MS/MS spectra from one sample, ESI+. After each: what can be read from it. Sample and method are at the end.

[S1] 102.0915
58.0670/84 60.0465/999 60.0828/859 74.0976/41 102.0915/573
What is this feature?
Best ion formula, uncertain: C5H12NO+. RT 1027 s.

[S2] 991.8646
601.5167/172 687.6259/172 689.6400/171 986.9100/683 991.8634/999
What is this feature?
Best ion formula, uncertain: C63H116NaO6+. RT 690 s.

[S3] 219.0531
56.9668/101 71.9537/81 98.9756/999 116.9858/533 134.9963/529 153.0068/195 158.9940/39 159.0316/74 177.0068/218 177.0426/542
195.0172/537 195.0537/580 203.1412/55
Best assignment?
Losses from the precursor: C2H2O to 177.0426, C3H6 to 177.0068. RT 1066 s.

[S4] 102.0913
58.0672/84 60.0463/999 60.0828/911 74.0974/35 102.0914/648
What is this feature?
Best ion formula, uncertain: C5H12NO+. RT 956 s.

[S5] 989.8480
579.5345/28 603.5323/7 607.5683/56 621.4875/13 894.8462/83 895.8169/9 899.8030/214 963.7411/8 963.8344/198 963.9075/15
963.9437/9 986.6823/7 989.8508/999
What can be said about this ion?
Best ion formula, uncertain: C63H114NaO6+. RT 674 s.
Annotated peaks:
- 989.8508 = C63H114NaO6+ (precursor)
- 621.4875 = C39H66NaO4+
- 607.5683 = C39H75O4+

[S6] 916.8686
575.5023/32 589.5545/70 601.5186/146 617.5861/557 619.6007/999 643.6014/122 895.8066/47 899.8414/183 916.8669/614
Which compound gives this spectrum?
Best ion formula, uncertain: C59H114NO5+. RT 679 s.
Annotated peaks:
- 916.8669 = C59H114NO5+ (precursor)
- 899.8414 = C59H111O5+ (NH3 lost)
- 643.6014 = C43H79O3+
- 619.6007 = C41H79O3+
- 617.5861 = C41H77O3+
- 589.5545 = C39H73O3+

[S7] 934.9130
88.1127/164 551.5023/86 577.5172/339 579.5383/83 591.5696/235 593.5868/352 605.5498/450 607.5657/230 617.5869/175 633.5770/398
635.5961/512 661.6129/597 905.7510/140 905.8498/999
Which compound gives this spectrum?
Best ion formula, uncertain: C60H120NO5+. RT 677 s.

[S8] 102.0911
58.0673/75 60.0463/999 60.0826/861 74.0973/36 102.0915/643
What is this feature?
Best ion formula, uncertain: C5H12NO+. RT 805 s.

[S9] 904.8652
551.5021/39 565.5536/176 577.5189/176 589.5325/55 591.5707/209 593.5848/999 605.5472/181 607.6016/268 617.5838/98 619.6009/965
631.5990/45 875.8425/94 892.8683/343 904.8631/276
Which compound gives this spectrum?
Best ion formula, uncertain: C58H114NO5+. Confidence 0.83. RT 689 s.
Annotated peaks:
- 904.8631 = C58H114NO5+ (precursor)
- 875.8425 = C57H111O5+ (CH3N lost)
- 631.5990 = C42H79O3+
- 619.6009 = C41H79O3+
- 617.5838 = C41H77O3+
- 607.6016 = C40H79O3+
- 605.5472 = C39H73O4+
- 593.5848 = C39H77O3+
- 591.5707 = C39H75O3+
- 577.5189 = C37H69O4+
- 565.5536 = C37H73O3+

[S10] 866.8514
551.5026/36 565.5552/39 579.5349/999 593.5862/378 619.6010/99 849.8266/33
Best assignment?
Best ion formula, uncertain: C55H112NO5+. RT 694 s.

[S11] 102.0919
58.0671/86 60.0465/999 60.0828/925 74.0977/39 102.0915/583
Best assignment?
Best ion formula, uncertain: C5H12NO+. RT 717 s.

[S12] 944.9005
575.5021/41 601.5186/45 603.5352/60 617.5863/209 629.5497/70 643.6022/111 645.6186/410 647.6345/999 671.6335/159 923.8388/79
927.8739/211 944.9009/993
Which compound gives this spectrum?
Best ion formula, uncertain: C61H118NO5+. RT 695 s.
Annotated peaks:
- 944.9009 = C61H118NO5+ (precursor)
- 927.8739 = C61H115O5+ (NH3 lost)
- 671.6335 = C45H83O3+
- 647.6345 = C43H83O3+
- 645.6186 = C43H81O3+
- 643.6022 = C43H79O3+
- 617.5863 = C41H77O3+
- 603.5352 = C39H71O4+
- 575.5021 = C37H67O4+

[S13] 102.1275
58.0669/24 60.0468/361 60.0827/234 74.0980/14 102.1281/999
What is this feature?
Best ion formula, uncertain: C6H16N+. RT 683 s.

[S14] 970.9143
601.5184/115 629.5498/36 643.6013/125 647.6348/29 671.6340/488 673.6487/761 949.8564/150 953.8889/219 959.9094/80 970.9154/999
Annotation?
Best ion formula, uncertain: C63H120NO5+. Another ion of the same compound would help confirm this. Confidence 0.88. RT 697 s.
Annotated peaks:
- 970.9154 = C63H120NO5+ (precursor)
- 953.8889 = C63H117O5+ (NH3 lost)
- 673.6487 = C45H85O3+
- 671.6340 = C45H83O3+
- 643.6013 = C43H79O3+
- 629.5498 = C41H73O4+
- 601.5184 = C39H69O4+

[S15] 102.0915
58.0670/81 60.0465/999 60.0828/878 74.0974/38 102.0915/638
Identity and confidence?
Best ion formula, uncertain: C5H12NO+. RT 1050 s.

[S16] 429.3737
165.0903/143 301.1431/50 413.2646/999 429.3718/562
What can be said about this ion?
Best ion formula, uncertain: C29H49O2+. This spectrum alone may not be enough to confirm it. Some main peaks are unassigned, so the spectrum may be mixed. RT 709 s.

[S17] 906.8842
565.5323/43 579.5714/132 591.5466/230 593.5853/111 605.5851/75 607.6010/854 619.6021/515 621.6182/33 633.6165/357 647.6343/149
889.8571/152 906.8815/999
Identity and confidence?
Best ion formula, uncertain: C58H116NO5+. RT 699 s.
Annotated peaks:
- 906.8815 = C58H116NO5+ (precursor)
- 889.8571 = C58H113O5+ (NH3 lost)
- 647.6343 = C43H83O3+
- 633.6165 = C42H81O3+
- 619.6021 = C41H79O3+
- 607.6010 = C40H79O3+
- 605.5851 = C40H77O3+
- 593.5853 = C39H77O3+
- 579.5714 = C38H75O3+

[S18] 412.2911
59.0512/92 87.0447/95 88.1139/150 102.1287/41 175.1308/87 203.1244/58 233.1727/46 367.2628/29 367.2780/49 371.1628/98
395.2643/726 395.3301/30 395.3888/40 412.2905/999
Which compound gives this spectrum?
Losses from the precursor: NH3 to 395.2643. Fragments with one fitting formula: 87.0447 C4H7O2+. RT 853 s.

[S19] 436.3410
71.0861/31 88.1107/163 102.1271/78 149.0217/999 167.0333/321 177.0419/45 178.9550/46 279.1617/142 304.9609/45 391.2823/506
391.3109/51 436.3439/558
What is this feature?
Best ion formula, uncertain: C26H46NO4+. A better scan would help confirm this. RT 696 s.

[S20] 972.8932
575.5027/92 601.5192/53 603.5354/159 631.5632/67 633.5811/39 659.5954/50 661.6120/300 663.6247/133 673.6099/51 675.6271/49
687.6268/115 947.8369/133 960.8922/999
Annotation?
Best ion formula, uncertain: C62H118NO6+. Confidence 0.78. RT 682 s.
Annotated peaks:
- 687.6268 = C45H83O4+
- 675.6271 = C44H83O4+
- 673.6099 = C44H81O4+
- 663.6247 = C43H83O4+
- 661.6120 = C43H81O4+
- 659.5954 = C43H79O4+
- 631.5632 = C41H75O4+
- 603.5354 = C39H71O4+
- 601.5192 = C39H69O4+
- 575.5027 = C37H67O4+

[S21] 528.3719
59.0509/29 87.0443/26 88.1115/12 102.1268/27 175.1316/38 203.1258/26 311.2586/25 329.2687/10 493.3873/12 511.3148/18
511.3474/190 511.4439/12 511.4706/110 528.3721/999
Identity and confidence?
Losses from the precursor: NH3 to 511.3474. Fragments with one fitting formula: 102.1268 C6H16N+, 88.1115 C5H14N+, 87.0443 C4H7O2+. RT 837 s.

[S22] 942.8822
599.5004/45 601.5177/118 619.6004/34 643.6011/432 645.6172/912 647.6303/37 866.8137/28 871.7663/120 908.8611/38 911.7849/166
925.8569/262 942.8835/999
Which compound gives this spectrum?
Best ion formula, uncertain: C61H116NO5+. RT 681 s.
Annotated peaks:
- 942.8835 = C61H116NO5+ (precursor)
- 925.8569 = C61H113O5+ (NH3 lost)
- 647.6303 = C43H83O3+
- 645.6172 = C43H81O3+
- 643.6011 = C43H79O3+
- 601.5177 = C39H69O4+

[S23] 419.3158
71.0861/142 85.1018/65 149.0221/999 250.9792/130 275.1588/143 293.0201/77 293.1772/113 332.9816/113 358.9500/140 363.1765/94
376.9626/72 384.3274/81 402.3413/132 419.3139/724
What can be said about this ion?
Best ion formula, uncertain: C26H43O4+. This spectrum alone may not be enough to confirm it. RT 771 s.

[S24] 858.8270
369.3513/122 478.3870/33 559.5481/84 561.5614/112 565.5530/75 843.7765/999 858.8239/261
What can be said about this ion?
Composition C56H108NO4+; not identified further. Another ion of the same compound would help confirm this. Some main peaks are unassigned, so the spectrum may be mixed. RT 676 s.

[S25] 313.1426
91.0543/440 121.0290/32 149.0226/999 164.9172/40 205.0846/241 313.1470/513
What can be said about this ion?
Tentative formulas, best first: C19H21O4+ (80% of fragment height). Assuming C19H21O4+: assigned ions: 205.0846 C12H13O3+, 149.0226 C8H5O3+, 91.0543 C7H7+. RT 1073 s.

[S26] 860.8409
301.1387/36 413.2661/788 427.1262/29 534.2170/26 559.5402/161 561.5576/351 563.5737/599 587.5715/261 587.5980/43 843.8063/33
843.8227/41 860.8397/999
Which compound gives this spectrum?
Best ion formula, uncertain: C56H110NO4+. RT 691 s.

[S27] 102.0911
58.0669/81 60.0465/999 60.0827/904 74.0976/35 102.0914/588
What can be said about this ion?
Best ion formula, uncertain: C5H12NO+. RT 1005 s.

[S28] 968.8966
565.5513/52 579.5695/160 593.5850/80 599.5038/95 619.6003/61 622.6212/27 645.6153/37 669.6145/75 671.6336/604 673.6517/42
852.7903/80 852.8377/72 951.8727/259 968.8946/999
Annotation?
Best ion formula, uncertain: C63H118NO5+. Another ion of the same compound would help confirm this. Confidence 0.69. RT 684 s.
Annotated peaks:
- 968.8946 = C63H118NO5+ (precursor)
- 951.8727 = C63H115O5+ (NH3 lost)
- 852.8377 = C54H110NO5+
- 852.7903 = C60H102NO+
- 673.6517 = C45H85O3+
- 671.6336 = C45H83O3+
- 669.6145 = C45H81O3+
- 645.6153 = C43H81O3+
- 619.6003 = C41H79O3+
- 599.5038 = C39H67O4+
- 593.5850 = C39H77O3+
- 579.5695 = C38H75O3+

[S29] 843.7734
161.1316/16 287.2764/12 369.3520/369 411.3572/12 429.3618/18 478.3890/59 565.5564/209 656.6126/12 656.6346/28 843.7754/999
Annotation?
Best ion formula, uncertain: C53H104NaO5+. RT 676 s.
Annotated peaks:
- 843.7754 = C53H104NaO5+ (precursor)
- 565.5564 = C37H73O3+
- 369.3520 = C27H45+
- 161.1316 = C12H17+

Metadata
Organism: Mus musculus
This injection: time: 10 months; material: plasma; treatment: maternal control diet, no BPA
Data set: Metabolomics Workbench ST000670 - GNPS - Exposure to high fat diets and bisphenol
